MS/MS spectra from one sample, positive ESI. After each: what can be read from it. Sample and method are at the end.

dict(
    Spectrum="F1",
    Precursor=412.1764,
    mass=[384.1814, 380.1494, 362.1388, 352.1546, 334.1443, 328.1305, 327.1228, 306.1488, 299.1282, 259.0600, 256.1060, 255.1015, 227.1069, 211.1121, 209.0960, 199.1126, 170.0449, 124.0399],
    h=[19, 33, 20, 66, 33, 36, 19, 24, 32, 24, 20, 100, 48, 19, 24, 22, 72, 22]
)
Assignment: Likely metal adduct ion. Confidence 0.51. Elutes at 262 s.

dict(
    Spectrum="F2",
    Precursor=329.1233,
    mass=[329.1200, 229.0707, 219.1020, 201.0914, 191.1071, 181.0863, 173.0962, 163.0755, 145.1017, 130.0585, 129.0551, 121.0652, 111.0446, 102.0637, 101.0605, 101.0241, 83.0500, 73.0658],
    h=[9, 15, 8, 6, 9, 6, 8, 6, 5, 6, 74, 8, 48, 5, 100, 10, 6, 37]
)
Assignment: Best ion formula, uncertain: C15H21O8+. Confidence 0.53. Elutes at 262 s.
Assigned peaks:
- 73.0658 C4H9O+
- 83.0500 C5H7O+
- 101.0241 C4H5O3+
- 101.0605 C5H9O2+
- 111.0446 C6H7O2+
- 121.0652 C8H9O+
- 129.0551 C6H9O3+
- 145.1017 C11H13+ loss of C4H8O8
- 163.0755 C10H11O2+ loss of C5H10O6
- 173.0962 C12H13O+ loss of C3H8O7
- 181.0863 C10H13O3+ loss of C5H8O5
- 191.1071 C12H15O2+ loss of C3H6O6
- 201.0914 C13H13O2+ loss of C2H8O6
- 219.1020 C13H15O3+ loss of C2H6O5
- 229.0707 C10H13O6+ loss of C5H8O2

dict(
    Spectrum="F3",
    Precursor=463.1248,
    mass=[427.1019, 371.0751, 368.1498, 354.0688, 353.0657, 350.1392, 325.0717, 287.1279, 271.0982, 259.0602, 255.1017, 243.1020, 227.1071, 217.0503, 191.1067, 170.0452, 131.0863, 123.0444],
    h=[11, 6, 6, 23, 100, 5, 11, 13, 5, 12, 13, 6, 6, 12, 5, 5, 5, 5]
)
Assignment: Low-mass fragments fit 131.0863 C10H11+, 123.0444 C7H7O2+. No formula scored well. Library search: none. Elutes at 262 s.

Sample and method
Species: Fusarium fujikuroi
Acquired on: Q Exactive
Medium: low-nitrogen ICI medium (6 mM NH4NO3)
Material: culture extract
Treatment: conditioned medium of R. solanacearum ΔrmyA mutant (no ralsolamycin)
Dataset: Fusarium
Accession: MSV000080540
